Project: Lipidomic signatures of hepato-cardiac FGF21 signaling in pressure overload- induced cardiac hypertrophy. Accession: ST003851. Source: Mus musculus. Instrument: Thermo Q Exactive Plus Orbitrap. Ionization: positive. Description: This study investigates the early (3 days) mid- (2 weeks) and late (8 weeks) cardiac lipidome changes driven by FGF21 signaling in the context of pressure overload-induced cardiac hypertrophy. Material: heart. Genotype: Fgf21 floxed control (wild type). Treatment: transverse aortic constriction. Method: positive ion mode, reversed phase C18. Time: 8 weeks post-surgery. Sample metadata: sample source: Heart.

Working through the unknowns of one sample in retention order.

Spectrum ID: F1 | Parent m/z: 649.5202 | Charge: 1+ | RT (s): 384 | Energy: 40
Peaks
(53.040,11%) C4H5+
(55.055,41%) C4H7+
(57.071,10%) C4H9+
(67.055,90%) C5H7+
(69.071,51%) C5H9+
(79.055,73%) C6H7+
(81.071,70%) C6H9+
(83.086,29%) C6H11+
(91.055,98%) C7H7+
(93.071,59%) C7H9+
(95.050,12%) C6H7O+
(95.086,58%) C7H11+
(97.102,17%) C7H13+
(105.070,38%) C8H9+
(107.086,23%) C8H11+
(109.102,24%) C8H13+
(117.070,31%) C9H9+
(119.086,23%) C9H11+
(121.102,26%) C9H13+
(129.070,16%) C10H9+
(131.086,30%) C10H11+
(133.101,13%) C10H13+
(135.117,18%) C10H15+
(143.086,10%) C11H11+
(145.101,13%) C11H13+
(265.253,18%)
(339.289,9%)
(649.519,100%) C43H69O4+ (precursor)
Annotation: Likely formula C43H70O5 ([M+H-H2O]+, ion C43H69O4+). Likely class: Glycerolipids. Confidence 0.88.

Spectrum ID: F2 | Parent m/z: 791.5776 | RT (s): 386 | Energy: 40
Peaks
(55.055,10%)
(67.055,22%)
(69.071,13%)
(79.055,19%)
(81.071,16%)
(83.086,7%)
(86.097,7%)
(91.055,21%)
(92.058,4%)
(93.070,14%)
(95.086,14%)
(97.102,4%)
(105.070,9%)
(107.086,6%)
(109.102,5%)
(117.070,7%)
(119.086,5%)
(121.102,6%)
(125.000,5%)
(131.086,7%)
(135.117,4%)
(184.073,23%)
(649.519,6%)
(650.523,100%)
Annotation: Probably PC O-38:7, C46H80NO7P, as [M+H]+. What was isolated is the M+1 isotope of that ion. Confidence 0.87. The spectrum may be mixed.

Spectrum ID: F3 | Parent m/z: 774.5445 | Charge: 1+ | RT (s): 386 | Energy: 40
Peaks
(55.055,7%) C4H7+
(67.055,29%) C5H7+
(69.071,6%) C5H9+
(79.055,21%) C6H7+
(81.071,26%) C6H9+
(83.086,4%)
(91.055,28%) C7H7+
(93.071,20%) C7H9+
(95.050,3%)
(95.086,15%) C7H11+
(105.070,12%) C8H9+
(107.086,8%) C8H11+
(109.102,5%) C8H13+
(117.070,7%) C9H9+
(119.086,9%) C9H11+
(121.102,6%) C9H13+
(131.085,7%) C10H11+
(133.102,6%) C10H13+
(145.101,4%)
(184.074,5%) C5H15NO4P+
(290.284,4%)
(387.289,100%)
(388.261,26%)
(633.521,4%)
Annotation: Composition C45H77NO7P+; not identified further. Likely class: Glycerophospholipids. Confidence 1.00.

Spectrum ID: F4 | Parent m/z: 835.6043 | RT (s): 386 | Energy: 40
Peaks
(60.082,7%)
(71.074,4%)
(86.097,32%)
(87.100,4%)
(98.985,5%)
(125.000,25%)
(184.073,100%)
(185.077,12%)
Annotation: Lipid PC 40:6 (C48H84NO8P, [M+H]+); chains and positions are not fixed. What was isolated is the M+1 isotope of that ion. Confidence 0.91.

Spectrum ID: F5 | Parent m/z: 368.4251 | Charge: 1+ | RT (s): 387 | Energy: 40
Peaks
(57.071,4%) C4H9+
(58.066,2%) C3H8N+
(60.082,17%) C3H10N+
(71.050,1%)
(71.086,2%) C5H11+
(118.086,2%)
(187.121,1%)
(368.425,100%) C25H54N+ (precursor)
Annotation: Likely docosyl(trimethyl)azanium, CCCCCCCCCCCCCCCCCCCCCC[N+](C)(C)C or a close isomer (C25H54N, [M]+). Likely class: Organonitrogen compounds. Confidence 0.78.
Possible structures for C25H54N [M]+ (probability): docosyl(trimethyl)azanium, CCCCCCCCCCCCCCCCCCCCCC[N+](C)(C)C, p=0.78; something else, p=0.22

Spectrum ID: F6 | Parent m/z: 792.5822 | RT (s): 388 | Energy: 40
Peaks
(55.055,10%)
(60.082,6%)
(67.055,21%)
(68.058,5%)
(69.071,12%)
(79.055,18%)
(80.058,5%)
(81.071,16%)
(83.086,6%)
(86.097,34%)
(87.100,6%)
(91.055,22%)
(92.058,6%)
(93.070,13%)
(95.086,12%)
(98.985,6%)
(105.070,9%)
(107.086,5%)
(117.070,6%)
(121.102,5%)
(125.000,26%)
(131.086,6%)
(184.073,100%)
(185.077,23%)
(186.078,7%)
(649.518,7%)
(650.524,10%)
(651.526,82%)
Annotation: Low-mass fragments fit 131.086 C10H11+, 121.102 C9H13+, 117.070 C9H9+, 105.070 C8H9+, 95.086 C7H11+, 93.070 C7H9+, 91.055 C7H7+, 86.097 C5H12N+, 83.086 C6H11+, 81.071 C6H9+, 79.055 C6H7+, 69.071 C5H9+, 67.055 C5H7+. Commonly read as 91.055 (benzyl or tropylium), though other structures fit. The spectrum may be mixed.

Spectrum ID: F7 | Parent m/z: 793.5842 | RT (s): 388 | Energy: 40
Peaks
(55.055,8%) C4H7+
(60.082,9%) C3H10N+
(67.055,16%) C5H7+
(68.058,4%)
(69.071,9%) C5H9+
(71.074,6%)
(79.055,14%) C6H7+
(80.058,5%)
(81.071,12%) C6H9+
(82.074,4%)
(83.086,5%) C6H11+
(86.097,37%) C5H12N+
(87.100,11%)
(91.055,16%) C7H7+
(92.058,6%)
(93.070,10%) C7H9+
(95.086,9%) C7H11+
(98.985,8%) H4O4P+
(105.070,6%) C8H9+
(107.086,4%)
(125.000,28%) C2H6O4P+
(127.004,5%)
(184.073,100%) C5H15NO4P+
(185.077,31%)
(186.078,21%)
(650.523,11%)
(651.528,8%)
(652.529,49%) C35H75NO7P+
Annotation: Best ion formula, uncertain: C45H82N2O7P+. This ion alone may not settle the call. Confidence 0.51. The spectrum may be mixed.

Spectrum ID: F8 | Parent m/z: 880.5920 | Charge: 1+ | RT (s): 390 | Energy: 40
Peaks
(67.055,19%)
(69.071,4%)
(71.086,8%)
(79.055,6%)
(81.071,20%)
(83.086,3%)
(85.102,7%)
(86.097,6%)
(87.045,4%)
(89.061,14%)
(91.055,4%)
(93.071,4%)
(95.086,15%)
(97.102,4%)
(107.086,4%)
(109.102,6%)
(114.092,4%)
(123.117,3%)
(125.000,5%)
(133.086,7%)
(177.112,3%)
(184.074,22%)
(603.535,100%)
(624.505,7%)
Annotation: Composition C45H87NO13P+; not identified further.

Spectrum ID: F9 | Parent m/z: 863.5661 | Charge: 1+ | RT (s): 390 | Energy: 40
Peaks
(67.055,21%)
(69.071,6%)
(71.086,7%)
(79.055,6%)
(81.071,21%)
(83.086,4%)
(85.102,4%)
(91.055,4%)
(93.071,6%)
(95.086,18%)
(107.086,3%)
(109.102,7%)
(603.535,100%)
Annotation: Composition C45H84O13P+; not identified further.

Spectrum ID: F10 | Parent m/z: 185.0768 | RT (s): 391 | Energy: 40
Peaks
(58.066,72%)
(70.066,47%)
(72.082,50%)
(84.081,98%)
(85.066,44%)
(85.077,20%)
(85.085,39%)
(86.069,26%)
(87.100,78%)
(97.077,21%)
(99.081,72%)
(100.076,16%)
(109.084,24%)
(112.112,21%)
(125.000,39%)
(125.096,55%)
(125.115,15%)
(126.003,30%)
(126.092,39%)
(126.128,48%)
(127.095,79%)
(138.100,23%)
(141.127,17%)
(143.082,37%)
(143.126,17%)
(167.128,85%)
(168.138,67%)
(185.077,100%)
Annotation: Composition C5H15NO4P+; not identified further. What was isolated is the M+1 isotope of that ion. The spectrum may be mixed.

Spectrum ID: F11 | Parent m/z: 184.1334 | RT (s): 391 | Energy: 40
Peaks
(56.051,4%) C3H6N+
(57.071,8%) C4H9+
(58.066,26%) C3H8N+
(60.082,19%) C3H10N+
(67.055,8%) C5H7+
(71.074,10%)
(82.066,7%) C5H8N+
(84.081,52%) C5H10N+
(85.066,32%) C5H9O+
(85.077,5%)
(86.097,100%) C5H12N+
(88.076,9%) C4H10NO+
(98.097,5%) C6H12N+
(98.985,15%)
(100.076,14%) C5H10NO+
(104.107,5%) C5H14NO+
(108.081,21%) C7H10N+
(109.065,5%) C7H9O+
(123.081,5%) C8H11O+
(124.076,5%) C7H10NO+
(124.112,12%) C8H14N+
(125.000,78%)
(126.092,78%) C7H12NO+
(137.096,17%) C9H13O+
(141.091,7%) C8H13O2+
(142.123,13%) C8H16NO+
(166.123,62%) C10H16NO+
(184.133,75%) C10H18NO2+ (precursor)
Annotation: Likely formula C10H17NO2 ([M+H]+, ion C10H18NO2+). Confidence 0.77. The spectrum may be mixed.

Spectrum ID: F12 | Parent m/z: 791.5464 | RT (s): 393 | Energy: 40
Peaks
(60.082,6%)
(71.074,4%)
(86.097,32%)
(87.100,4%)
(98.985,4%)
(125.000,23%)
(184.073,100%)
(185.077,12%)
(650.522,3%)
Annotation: Best ion formula, uncertain: C45H77NO8P+. The spectrum may be mixed.

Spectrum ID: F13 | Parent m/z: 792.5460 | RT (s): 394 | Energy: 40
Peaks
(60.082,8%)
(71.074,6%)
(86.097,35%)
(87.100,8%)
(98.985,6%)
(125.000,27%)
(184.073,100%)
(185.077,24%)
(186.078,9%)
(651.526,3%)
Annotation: Best ion formula, uncertain: C45H77NO8P+. The spectrum may be mixed.

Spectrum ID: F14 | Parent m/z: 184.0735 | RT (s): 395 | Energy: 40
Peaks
(57.071,9%) C4H9+
(58.066,28%) C3H8N+
(60.082,16%) C3H10N+
(67.055,8%) C5H7+
(71.074,8%)
(82.066,7%) C5H8N+
(84.081,51%) C5H10N+
(85.066,33%) C5H9O+
(85.077,5%)
(86.097,81%) C5H12N+
(88.076,8%) C4H10NO+
(97.065,5%)
(98.097,4%)
(98.985,12%) H4O4P+
(100.076,14%) C5H10NO+
(108.081,22%)
(109.065,5%)
(123.081,5%)
(124.076,5%)
(124.112,11%)
(125.000,64%) C2H6O4P+
(126.092,72%)
(137.096,15%)
(141.091,6%)
(142.123,12%)
(166.123,59%)
(167.106,4%)
(184.073,100%) C5H15NO4P+ (precursor)
Annotation: Composition C5H15NO4P+; not identified further. A better scan would help confirm this. Confidence 0.96.

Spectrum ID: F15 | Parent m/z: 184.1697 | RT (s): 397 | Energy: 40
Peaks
(57.071,12%) C4H9+
(58.066,33%) C3H8N+
(60.082,12%) C3H10N+
(67.055,9%) C5H7+
(71.074,6%)
(72.082,6%) C4H10N+
(82.066,10%) C5H8N+
(84.082,65%) C5H10N+
(85.066,43%) C5H9O+
(85.077,7%)
(86.097,52%) C5H12N+
(88.076,12%) C4H10NO+
(97.065,7%) C6H9O+
(98.097,6%) C6H12N+
(98.985,8%)
(100.076,19%) C5H10NO+
(108.081,31%)
(109.065,6%)
(123.081,8%)
(124.076,7%)
(124.112,15%) C8H14N+
(125.000,45%)
(126.092,100%) C7H12NO+
(137.096,22%)
(141.091,8%)
(142.123,17%) C8H16NO+
(166.123,82%)
(167.107,5%)
Annotation: Best ion formula, uncertain: C11H22NO+. The call may need more than this one scan. Confidence 0.69. The spectrum may be mixed.

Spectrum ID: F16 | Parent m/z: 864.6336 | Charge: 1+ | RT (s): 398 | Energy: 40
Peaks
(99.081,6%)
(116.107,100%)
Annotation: Low-mass fragments fit 116.107 C6H14NO+, 99.081 C6H11O+.

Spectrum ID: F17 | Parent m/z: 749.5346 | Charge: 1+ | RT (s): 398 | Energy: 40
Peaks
(55.055,13%) C4H7+
(57.071,22%) C4H9+
(67.055,20%) C5H7+
(69.071,17%) C5H9+
(71.086,13%) C5H11+
(79.055,8%) C6H7+
(81.071,23%) C6H9+
(83.086,12%) C6H11+
(85.102,7%) C6H13+
(89.060,13%)
(91.055,4%)
(93.071,7%) C7H9+
(95.086,25%) C7H11+
(97.102,9%) C7H13+
(98.985,5%) H4O4P+
(107.086,5%) C8H11+
(109.102,10%) C8H13+
(121.101,4%)
(123.117,3%)
(133.086,7%)
(184.073,9%)
(265.253,4%)
(313.274,4%)
(339.289,8%)
(577.519,100%)
Annotation: Composition C40H78O10P+; not identified further. Likely class: Glycerophospholipids. Confidence 0.97.

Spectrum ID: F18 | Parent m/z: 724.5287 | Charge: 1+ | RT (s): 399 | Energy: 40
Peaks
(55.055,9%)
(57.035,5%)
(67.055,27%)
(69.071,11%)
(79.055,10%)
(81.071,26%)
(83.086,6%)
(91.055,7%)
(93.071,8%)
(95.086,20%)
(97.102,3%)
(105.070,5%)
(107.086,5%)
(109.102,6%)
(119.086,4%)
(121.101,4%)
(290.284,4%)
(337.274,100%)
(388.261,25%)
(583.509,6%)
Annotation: Composition C41H75NO7P+; not identified further.

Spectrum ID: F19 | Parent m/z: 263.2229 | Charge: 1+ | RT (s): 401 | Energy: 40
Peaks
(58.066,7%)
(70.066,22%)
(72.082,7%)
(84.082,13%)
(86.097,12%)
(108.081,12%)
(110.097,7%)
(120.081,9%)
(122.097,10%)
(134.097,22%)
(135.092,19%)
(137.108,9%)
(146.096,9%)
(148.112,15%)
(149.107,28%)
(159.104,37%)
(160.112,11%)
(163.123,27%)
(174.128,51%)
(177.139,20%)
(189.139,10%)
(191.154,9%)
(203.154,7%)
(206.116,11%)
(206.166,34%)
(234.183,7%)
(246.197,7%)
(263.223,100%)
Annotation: Low-mass fragments fit 137.108 C8H13N2+, 110.097 C7H12N+, 108.081 C7H10N+, 86.097 C5H12N+, 84.082 C5H10N+, 72.082 C4H10N+, 70.066 C4H8N+. Commonly read as 86.097 (leucine or isoleucine immonium), 84.082 (lysine or pipecolate immonium), 70.066 (proline immonium), though other structures fit. The spectrum may be mixed.
